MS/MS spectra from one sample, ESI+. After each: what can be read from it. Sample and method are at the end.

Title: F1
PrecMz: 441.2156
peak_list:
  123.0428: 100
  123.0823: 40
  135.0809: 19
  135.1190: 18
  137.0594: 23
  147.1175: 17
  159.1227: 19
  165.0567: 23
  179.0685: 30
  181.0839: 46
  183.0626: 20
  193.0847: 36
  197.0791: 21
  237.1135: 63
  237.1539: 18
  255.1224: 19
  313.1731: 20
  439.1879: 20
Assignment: Tentative composition C22H33O9+. This scan alone may not settle the call. tR 7.5 min.

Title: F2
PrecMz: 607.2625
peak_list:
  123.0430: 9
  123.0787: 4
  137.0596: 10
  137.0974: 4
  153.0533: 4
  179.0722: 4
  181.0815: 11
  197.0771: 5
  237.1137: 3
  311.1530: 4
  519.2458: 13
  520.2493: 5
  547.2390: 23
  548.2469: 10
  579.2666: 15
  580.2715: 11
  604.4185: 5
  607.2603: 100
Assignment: Mass differences fit CO to 579.2666, C2H4O2 to 547.2390. Low-mass fragments fit 137.0974 C9H13O+. No formula scored well. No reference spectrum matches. tR 7.6 min.

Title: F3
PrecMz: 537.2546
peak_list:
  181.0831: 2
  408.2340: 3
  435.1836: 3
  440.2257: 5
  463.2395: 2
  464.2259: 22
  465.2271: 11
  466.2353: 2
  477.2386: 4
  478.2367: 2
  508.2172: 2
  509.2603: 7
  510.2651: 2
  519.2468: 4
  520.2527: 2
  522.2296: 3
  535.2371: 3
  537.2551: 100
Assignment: Mass differences fit H2O to 519.2468, CO to 509.2603. No formula scored well. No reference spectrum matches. tR 7.5 min.

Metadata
Species: Ceratotherium simum simum
Acquired on: maXis
Preparation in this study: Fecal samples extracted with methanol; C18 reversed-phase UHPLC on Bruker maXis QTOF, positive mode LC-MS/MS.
Material: feces
Extract: methanol
Method: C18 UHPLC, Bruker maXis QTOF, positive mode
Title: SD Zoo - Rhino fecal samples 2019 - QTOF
Keywords: rhino, transition, fecal metabolome
